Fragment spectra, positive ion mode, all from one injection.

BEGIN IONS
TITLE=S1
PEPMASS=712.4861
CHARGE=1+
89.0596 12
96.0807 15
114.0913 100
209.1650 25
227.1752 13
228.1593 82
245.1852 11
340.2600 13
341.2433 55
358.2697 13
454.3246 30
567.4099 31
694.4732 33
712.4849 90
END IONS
Likely O=C(O)CCCCCNC(=O)CCCCCNC(=O)CCCCCNC(=O)CCCCCNC(=O)CCCCCNC(=O)CCCCC(=O)O (C36H65N5O9, [M+H]+). (p = 0.71). Retention 196 s.
Chance of each structure for C36H65N5O9 [M+H]+: O=C(O)CCCCCNC(=O)CCCCCNC(=O)CCCCCNC(=O)CCCCCNC(=O)CCCCCNC(=O)CCCCC(=O)O: 0.71 | not listed: 0.29
Fragment ions: m/z 96.0807 C6H10N+ | m/z 114.0913 C6H12NO+ | m/z 209.1650 C12H21N2O+ | m/z 227.1752 C12H23N2O2+ | m/z 228.1593 C12H22NO3+ from *CCCCCC(=O)NCCCCCC(=O)O | m/z 245.1852 C12H25N2O3+ from *NCCCCCC(=O)NCCCCCC(=O)O | m/z 340.2600 C18H34N3O3+ | m/z 341.2433 C18H33N2O4+ from *CCCCCC(=O)NCCCCCC(=O)NCCCCCC(=O)O | m/z 358.2697 C18H36N3O4+ from *NCCCCCC(=O)NCCCCCC(=O)NCCCCCC(=O)O | m/z 567.4099 C30H55N4O6+ | m/z 694.4732 C36H64N5O8+ | m/z 712.4849 C36H66N5O9+ precursor

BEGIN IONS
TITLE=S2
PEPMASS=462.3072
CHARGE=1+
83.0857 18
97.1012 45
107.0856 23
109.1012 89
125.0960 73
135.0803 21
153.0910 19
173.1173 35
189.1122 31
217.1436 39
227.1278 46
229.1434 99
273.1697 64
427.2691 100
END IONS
C23H44NO8+; most likely C23H40O8 as [M+NH4]+. No structure assigned. (p = 0.80). Retention 335 s.
Fragment ions: m/z 83.0857 C6H11+ | m/z 97.1012 C7H13+ | m/z 107.0856 C8H11+ | m/z 109.1012 C8H13+ | m/z 135.0803 C9H11O+ | m/z 153.0910 C9H13O2+ | m/z 173.1173 C9H17O3+ | m/z 189.1122 C9H17O4+ | m/z 217.1436 C11H21O4+ | m/z 227.1278 C12H19O4+ | m/z 229.1434 C12H21O4+ | m/z 273.1697 C14H25O5+ | m/z 427.2691 C23H39O7+

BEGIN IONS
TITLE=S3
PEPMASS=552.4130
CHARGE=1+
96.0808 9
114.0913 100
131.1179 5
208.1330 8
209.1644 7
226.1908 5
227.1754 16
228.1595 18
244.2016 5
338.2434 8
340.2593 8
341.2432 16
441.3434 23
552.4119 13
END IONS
Ion formula probably C29H54N5O5+. This ion alone may not settle the call. (p = 0.90). Retention 190 s.
Fragment ions: m/z 96.0808 C6H10N+ | m/z 114.0913 C6H12NO+ | m/z 131.1179 C6H15N2O+ | m/z 208.1330 C12H18NO2+ | m/z 209.1644 C12H21N2O+ | m/z 226.1908 C12H24N3O+ | m/z 227.1754 C12H23N2O2+ | m/z 228.1595 C12H22NO3+ | m/z 244.2016 C12H26N3O2+ | m/z 338.2434 C18H32N3O3+ | m/z 340.2593 C18H34N3O3+ | m/z 341.2432 C18H33N2O4+ | m/z 441.3434 C23H45N4O4+ | m/z 552.4119 C29H54N5O5+ precursor

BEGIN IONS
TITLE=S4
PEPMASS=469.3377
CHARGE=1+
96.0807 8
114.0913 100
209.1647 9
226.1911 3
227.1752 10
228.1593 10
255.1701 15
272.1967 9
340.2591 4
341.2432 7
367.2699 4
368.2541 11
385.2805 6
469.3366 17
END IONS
C24H45N4O5+; most likely C24H44N4O5 as [M+H]+. No structure assigned. Class: Fatty Acyls. (p = 0.90). Retention 208 s.
Chance of each structure for C24H44N4O5 [M+H]+: CC(=O)CCCC(=O)NCCCCCC(=O)NCCCCCC(=O)NCCCCCC(N)=O (in silico): 0.12 | not listed: 0.88
Fragment ions: m/z 96.0807 C6H10N+ | m/z 114.0913 C6H12NO+ | m/z 209.1647 C12H21N2O+ | m/z 227.1752 C12H23N2O2+ | m/z 228.1593 C12H22NO3+ | m/z 255.1701 C13H23N2O3+ | m/z 272.1967 C13H26N3O3+ | m/z 341.2432 C18H33N2O4+ | m/z 367.2699 C19H35N4O3+ | m/z 368.2541 C19H34N3O4+ | m/z 385.2805 C19H37N4O4+ | m/z 469.3366 C24H45N4O5+ precursor

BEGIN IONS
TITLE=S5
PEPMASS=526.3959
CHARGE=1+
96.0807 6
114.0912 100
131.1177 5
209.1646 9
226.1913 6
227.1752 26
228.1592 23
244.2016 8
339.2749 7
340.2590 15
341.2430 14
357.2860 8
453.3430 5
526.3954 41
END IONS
C27H52N5O5+; most likely C27H51N5O5 as [M+H]+. No structure assigned. (p = 0.73). Retention 175 s.
Chance of each structure for C27H51N5O5 [M+H]+: CCC(=O)NCCCCCC(=O)NCCCCCC(=O)NCCCCCC(=O)NCCCCCC(N)=O (in silico): 0.20 | not listed: 0.80
Fragment ions: m/z 96.0807 C6H10N+ | m/z 114.0912 C6H12NO+ | m/z 131.1177 C6H15N2O+ | m/z 209.1646 C12H21N2O+ | m/z 226.1913 C12H24N3O+ | m/z 227.1752 C12H23N2O2+ | m/z 228.1592 C12H22NO3+ | m/z 244.2016 C12H26N3O2+ | m/z 339.2749 C18H35N4O2+ | m/z 340.2590 C18H34N3O3+ | m/z 341.2430 C18H33N2O4+ | m/z 357.2860 C18H37N4O3+ | m/z 453.3430 C24H45N4O4+ | m/z 526.3954 C27H52N5O5+ precursor

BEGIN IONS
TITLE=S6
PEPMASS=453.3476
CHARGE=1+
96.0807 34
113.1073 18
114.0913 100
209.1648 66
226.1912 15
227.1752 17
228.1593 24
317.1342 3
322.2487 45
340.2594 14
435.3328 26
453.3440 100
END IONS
By mass alone: 114.0913 C6H12NO+, 113.1073 C6H13N2+, 96.0807 C6H10N+. Formula: undetermined. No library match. Retention 181 s.

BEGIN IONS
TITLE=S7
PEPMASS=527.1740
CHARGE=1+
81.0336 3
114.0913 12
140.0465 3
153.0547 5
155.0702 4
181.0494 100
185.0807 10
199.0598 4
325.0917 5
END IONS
[M+H]+ of C24H30O13; a weak lead is COc1cc(C(=O)OCC2OC(Oc3cc(OC)c(OC)c(OC)c3)C(O)C(O)C2O)cc(OC)c1O or something close to it. (p = 0.53). Retention 197 s.
Chance of each structure for C24H30O13 [M+H]+: COc1cc(C(=O)OCC2OC(Oc3cc(OC)c(OC)c(OC)c3)C(O)C(O)C2O)cc(OC)c1O: 0.12 | COc1cc(OC)c(OC2OC(COC(=O)c3cc(OC)c(O)c(OC)c3)C(O)C(O)C2O)c(OC)c1 (in silico): 0.04 | not listed: 0.84
Fragment ions: m/z 153.0547 C8H9O3+ | m/z 155.0702 C8H11O3+ | m/z 181.0494 C9H9O4+ | m/z 185.0807 C9H13O4+ | m/z 199.0598 C9H11O5+ | m/z 325.0917 C15H17O8+

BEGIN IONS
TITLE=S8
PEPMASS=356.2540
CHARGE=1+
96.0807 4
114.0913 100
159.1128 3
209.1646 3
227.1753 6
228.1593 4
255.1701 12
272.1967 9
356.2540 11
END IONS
C18H34N3O4+; most likely C18H33N3O4 as [M+H]+. No structure assigned. Class: Fatty Acyls. (p = 0.87). Retention 199 s.
Fragment ions: m/z 96.0807 C6H10N+ | m/z 114.0913 C6H12NO+ | m/z 227.1753 C12H23N2O2+ | m/z 228.1593 C12H22NO3+ | m/z 255.1701 C13H23N2O3+ | m/z 272.1967 C13H26N3O3+ | m/z 356.2540 C18H34N3O4+ precursor

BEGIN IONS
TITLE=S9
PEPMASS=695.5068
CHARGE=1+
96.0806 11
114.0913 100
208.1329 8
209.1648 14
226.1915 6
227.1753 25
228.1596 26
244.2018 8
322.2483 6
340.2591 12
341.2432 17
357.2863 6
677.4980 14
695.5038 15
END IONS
Neutral losses: H2O to 677.4980. By mass alone: 114.0913 C6H12NO+, 96.0806 C6H10N+. Formula: undetermined. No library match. Retention 187 s.

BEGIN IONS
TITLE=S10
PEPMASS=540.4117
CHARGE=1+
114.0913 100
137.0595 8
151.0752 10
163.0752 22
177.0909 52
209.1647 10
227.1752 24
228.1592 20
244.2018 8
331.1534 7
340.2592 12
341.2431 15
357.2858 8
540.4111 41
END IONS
C28H54N5O5+; most likely C28H53N5O5 as [M+H]+. No structure assigned. (p = 0.78). Retention 185 s.
Fragment ions: m/z 114.0913 C6H12NO+ | m/z 137.0595 C8H9O2+ | m/z 151.0752 C9H11O2+ | m/z 163.0752 C10H11O2+ | m/z 177.0909 C11H13O2+ | m/z 209.1647 C12H21N2O+ | m/z 227.1752 C12H23N2O2+ | m/z 228.1592 C12H22NO3+ | m/z 244.2018 C12H26N3O2+ | m/z 340.2592 C18H34N3O3+ | m/z 341.2431 C18H33N2O4+ | m/z 357.2858 C18H37N4O3+ | m/z 540.4111 C28H54N5O5+ precursor

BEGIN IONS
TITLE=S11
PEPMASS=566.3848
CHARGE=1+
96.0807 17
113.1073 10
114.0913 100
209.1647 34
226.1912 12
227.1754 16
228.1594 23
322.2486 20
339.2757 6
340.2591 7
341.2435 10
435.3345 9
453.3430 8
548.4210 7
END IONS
By mass alone: 114.0913 C6H12NO+, 113.1073 C6H13N2+, 96.0807 C6H10N+. Formula: undetermined. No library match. Retention 190 s.

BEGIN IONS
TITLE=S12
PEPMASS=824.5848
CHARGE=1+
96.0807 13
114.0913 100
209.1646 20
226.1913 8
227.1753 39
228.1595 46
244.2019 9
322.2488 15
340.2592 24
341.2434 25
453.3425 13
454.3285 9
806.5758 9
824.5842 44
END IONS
By mass alone: 114.0913 C6H12NO+, 96.0807 C6H10N+. Formula: undetermined. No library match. Retention 190 s.

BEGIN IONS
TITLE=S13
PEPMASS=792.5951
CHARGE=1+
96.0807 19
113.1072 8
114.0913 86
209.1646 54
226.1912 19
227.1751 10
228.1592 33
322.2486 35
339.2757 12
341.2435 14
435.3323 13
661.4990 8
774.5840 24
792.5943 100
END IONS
Neutral losses: H2O to 774.5840. By mass alone: 114.0913 C6H12NO+, 113.1072 C6H13N2+, 96.0807 C6H10N+. Formula: undetermined. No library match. Retention 196 s.

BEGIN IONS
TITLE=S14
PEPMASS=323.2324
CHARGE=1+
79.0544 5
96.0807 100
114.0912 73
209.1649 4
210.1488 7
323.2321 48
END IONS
Ion formula probably C18H31N2O3+. This ion alone may not settle the call. (p = 0.55). Retention 175 s.
Fragment ions: m/z 79.0544 C6H7+ | m/z 96.0807 C6H10N+ | m/z 114.0912 C6H12NO+ | m/z 209.1649 C12H21N2O+ | m/z 210.1488 C12H20NO2+ | m/z 323.2321 C18H31N2O3+ precursor

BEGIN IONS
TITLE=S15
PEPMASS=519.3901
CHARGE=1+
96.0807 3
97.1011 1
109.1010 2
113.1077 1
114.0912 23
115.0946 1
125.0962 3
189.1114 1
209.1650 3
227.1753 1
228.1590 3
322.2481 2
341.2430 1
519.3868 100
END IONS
C27H52N4NaO4+; most likely C27H52N4O4 as [M+Na]+. No structure assigned. Class: Fatty Acyls. This ion alone may not settle the call. (p = 0.82). Retention 238 s.
Fragment ions: m/z 96.0807 C6H10N+ | m/z 97.1011 C7H13+ | m/z 109.1010 C8H13+ | m/z 113.1077 C6H13N2+ | m/z 114.0912 C6H12NO+ | m/z 209.1650 C12H21N2O+ | m/z 227.1753 C12H23N2O2+ | m/z 228.1590 C12H22NO3+ | m/z 322.2481 C18H32N3O2+ | m/z 341.2430 C18H33N2O4+ | m/z 519.3868 C27H52N4NaO4+ precursor

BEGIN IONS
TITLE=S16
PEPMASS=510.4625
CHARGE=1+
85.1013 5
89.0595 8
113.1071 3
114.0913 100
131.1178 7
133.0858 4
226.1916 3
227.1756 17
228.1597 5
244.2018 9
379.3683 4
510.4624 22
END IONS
Ion formula probably C30H60N3O3+. (p = 0.51). Retention 424 s.
Fragment ions: m/z 85.1013 C6H13+ | m/z 114.0913 C6H12NO+ | m/z 131.1178 C6H15N2O+ | m/z 227.1756 C12H23N2O2+ | m/z 228.1597 C12H22NO3+ | m/z 244.2018 C12H26N3O2+ | m/z 510.4624 C30H60N3O3+ precursor

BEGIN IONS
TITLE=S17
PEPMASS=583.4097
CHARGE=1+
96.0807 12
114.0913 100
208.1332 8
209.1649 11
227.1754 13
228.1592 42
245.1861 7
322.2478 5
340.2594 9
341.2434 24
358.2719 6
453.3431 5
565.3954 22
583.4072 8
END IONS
C30H55N4O7+; most likely C30H54N4O7 as [M+H]+. No structure assigned. (p = 0.79). Retention 192 s.
Fragment ions: m/z 96.0807 C6H10N+ | m/z 114.0913 C6H12NO+ | m/z 208.1332 C12H18NO2+ | m/z 209.1649 C12H21N2O+ | m/z 227.1754 C12H23N2O2+ | m/z 228.1592 C12H22NO3+ | m/z 245.1861 C12H25N2O3+ | m/z 322.2478 C18H32N3O2+ | m/z 340.2594 C18H34N3O3+ | m/z 341.2434 C18H33N2O4+ | m/z 453.3431 C24H45N4O4+ | m/z 565.3954 C30H53N4O6+ | m/z 583.4072 C30H55N4O7+ precursor

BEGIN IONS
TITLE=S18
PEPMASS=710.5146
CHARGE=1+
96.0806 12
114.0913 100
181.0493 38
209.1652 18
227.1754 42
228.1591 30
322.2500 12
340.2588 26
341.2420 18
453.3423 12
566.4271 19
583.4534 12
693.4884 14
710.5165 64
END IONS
Neutral losses: NH3 to 693.4884. By mass alone: 114.0913 C6H12NO+, 96.0806 C6H10N+. Formula: undetermined. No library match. Retention 175 s.

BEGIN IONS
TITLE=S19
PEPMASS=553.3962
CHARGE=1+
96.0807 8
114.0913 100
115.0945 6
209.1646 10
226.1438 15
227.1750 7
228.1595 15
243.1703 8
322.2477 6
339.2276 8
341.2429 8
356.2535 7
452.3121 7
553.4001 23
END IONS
By mass alone: 114.0913 C6H12NO+, 96.0807 C6H10N+. Tentative formulas, best first: C29H53N4O6+ (score 0.10, explains 96%). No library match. Retention 207 s.

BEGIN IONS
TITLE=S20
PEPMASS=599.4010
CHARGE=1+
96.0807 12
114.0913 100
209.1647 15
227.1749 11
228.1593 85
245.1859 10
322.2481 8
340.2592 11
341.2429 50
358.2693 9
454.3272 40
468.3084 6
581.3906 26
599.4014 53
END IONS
Tentatively O=C(O)CCCCCNC(=O)CCCCCNC(=O)CCCCCNC(=O)CCCCCNC(=O)CCCCC(=O)O (C30H54N4O8, [M+H]+). (p = 0.52). Retention 189 s.
Chance of each structure for C30H54N4O8 [M+H]+: O=C(O)CCCCCNC(=O)CCCCCNC(=O)CCCCCNC(=O)CCCCCNC(=O)CCCCC(=O)O: 0.52 | not listed: 0.48
Fragment ions: m/z 96.0807 C6H10N+ | m/z 114.0913 C6H12NO+ | m/z 209.1647 C12H21N2O+ | m/z 227.1749 C12H23N2O2+ | m/z 228.1593 C12H22NO3+ | m/z 245.1859 C12H25N2O3+ | m/z 322.2481 C18H32N3O2+ | m/z 340.2592 C18H34N3O3+ | m/z 341.2429 C18H33N2O4+ | m/z 358.2693 C18H36N3O4+ | m/z 454.3272 C24H44N3O5+ | m/z 581.3906 C30H53N4O7+ | m/z 599.4014 C30H55N4O8+ precursor

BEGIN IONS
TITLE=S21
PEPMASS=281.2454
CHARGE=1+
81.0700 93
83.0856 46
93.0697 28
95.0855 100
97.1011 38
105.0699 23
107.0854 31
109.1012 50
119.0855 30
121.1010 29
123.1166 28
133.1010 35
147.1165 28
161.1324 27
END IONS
By mass alone: 123.1166 C9H15+, 121.1010 C9H13+, 107.0854 C8H11+, 93.0697 C7H9+, 81.0700 C6H9+. Formula: undetermined. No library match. Retention 334 s.

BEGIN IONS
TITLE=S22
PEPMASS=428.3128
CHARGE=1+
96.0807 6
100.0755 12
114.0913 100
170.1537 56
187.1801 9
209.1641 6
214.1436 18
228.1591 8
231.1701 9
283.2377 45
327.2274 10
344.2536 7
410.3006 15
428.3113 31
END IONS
C22H42N3O5+; most likely C22H41N3O5 as [M+H]+. No structure assigned. Class: Fatty Acyls. (p = 0.88). Retention 198 s.
Fragment ions: m/z 96.0807 C6H10N+ | m/z 100.0755 C5H10NO+ | m/z 114.0913 C6H12NO+ | m/z 170.1537 C10H20NO+ | m/z 187.1801 C10H23N2O+ | m/z 209.1641 C12H21N2O+ | m/z 214.1436 C11H20NO3+ | m/z 228.1591 C12H22NO3+ | m/z 231.1701 C11H23N2O3+ | m/z 283.2377 C16H31N2O2+ | m/z 327.2274 C17H31N2O4+ | m/z 344.2536 C17H34N3O4+ | m/z 410.3006 C22H40N3O4+ | m/z 428.3113 C22H42N3O5+ precursor

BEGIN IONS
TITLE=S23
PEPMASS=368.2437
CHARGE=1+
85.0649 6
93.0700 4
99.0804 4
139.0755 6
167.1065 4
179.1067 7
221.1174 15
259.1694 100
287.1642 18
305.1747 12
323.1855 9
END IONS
C20H34NO5+; most likely C20H30O5 as [M+NH4]+. No structure assigned. (p = 0.89). Retention 381 s.
Fragment ions: m/z 85.0649 C5H9O+ | m/z 93.0700 C7H9+ | m/z 139.0755 C8H11O2+ | m/z 179.1067 C11H15O2+ | m/z 221.1174 C13H17O3+ | m/z 259.1694 C17H23O2+ | m/z 287.1642 C18H23O3+ | m/z 305.1747 C18H25O4+ | m/z 323.1855 C18H27O5+

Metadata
Study organism: Homo sapiens
MS platform: Q Exactive
Study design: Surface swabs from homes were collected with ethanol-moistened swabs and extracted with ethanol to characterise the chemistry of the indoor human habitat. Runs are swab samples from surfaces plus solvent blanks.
Extract: ethanol
Setting: house
Material: surface swab
Project: Homechem LCMS data
Keywords: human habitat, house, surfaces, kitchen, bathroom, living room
